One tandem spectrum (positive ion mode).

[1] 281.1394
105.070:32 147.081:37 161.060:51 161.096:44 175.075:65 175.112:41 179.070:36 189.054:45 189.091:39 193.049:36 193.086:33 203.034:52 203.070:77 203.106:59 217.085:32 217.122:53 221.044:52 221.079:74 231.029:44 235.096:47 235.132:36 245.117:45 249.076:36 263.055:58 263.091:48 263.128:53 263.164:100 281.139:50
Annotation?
Fragments: 263.128 C15H19O4+, 217.122 C14H17O2+, 203.106 C13H15O2+, 203.070 C12H11O3+, 175.075 C11H11O2+, 161.060 C10H9O2+. C15H21O5+; most likely C15H20O5 as [M+H]+. No structure assigned. Retention time: 206 s.

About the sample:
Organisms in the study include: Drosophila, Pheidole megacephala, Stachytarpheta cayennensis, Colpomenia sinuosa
Acquired on: Q Exactive
Sample: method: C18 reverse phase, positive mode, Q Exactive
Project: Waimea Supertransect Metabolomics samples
